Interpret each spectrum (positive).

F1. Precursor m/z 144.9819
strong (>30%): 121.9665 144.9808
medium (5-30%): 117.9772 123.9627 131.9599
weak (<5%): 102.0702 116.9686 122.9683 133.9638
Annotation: Likely inorganic or metal-containing ion. (p = 0.80). Observed at 12.3 min.

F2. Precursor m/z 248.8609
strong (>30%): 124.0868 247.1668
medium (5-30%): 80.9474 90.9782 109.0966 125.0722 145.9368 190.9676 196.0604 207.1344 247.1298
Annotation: Likely inorganic or metal-containing ion. A better scan would help confirm this. (p = 0.62). Observed at 12.3 min.

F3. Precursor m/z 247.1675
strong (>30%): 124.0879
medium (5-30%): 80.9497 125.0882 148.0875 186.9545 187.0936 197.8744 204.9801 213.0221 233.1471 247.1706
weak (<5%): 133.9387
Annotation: Best ion formula, uncertain: C12H19N6+. A better scan would help confirm this. (p = 0.86). Observed at 12.3 min.
Assigned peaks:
  148.0875 C8H10N3+ loss of C4H9N3
  124.0879 C6H10N3+ loss of C6H9N3

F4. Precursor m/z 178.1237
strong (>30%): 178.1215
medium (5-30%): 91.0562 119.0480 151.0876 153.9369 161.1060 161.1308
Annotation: Best ion formula, uncertain: C11H16NO+. A better scan would help confirm this. Observed at 12.5 min.

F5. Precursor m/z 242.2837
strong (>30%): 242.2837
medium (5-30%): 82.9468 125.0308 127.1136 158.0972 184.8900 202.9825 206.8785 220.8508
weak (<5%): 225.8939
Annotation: Best ion formula, uncertain: C16H36N+. Observed at 12.5 min.

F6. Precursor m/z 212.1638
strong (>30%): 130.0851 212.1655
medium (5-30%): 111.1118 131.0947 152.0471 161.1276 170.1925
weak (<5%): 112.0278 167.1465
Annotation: C12H22NO2+; most likely C12H21NO2 as [M+H]+. No structure assigned. A better scan would help confirm this. (p = 0.83). Observed at 12.6 min.
Assigned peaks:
  212.1655 precursor
  130.0851 C6H12NO2+ loss of C6H10

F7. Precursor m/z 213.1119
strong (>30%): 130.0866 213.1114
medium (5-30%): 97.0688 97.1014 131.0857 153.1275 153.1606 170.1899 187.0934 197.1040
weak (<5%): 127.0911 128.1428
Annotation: Unknown. Observed at 12.7 min.

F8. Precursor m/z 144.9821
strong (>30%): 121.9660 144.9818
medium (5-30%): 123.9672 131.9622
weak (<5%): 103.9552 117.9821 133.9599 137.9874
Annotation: Likely inorganic or metal-containing ion. (p = 0.80). Observed at 12.8 min.

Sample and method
MS platform: maXis
Run type: blank
Dataset: CalTech murine model autism study
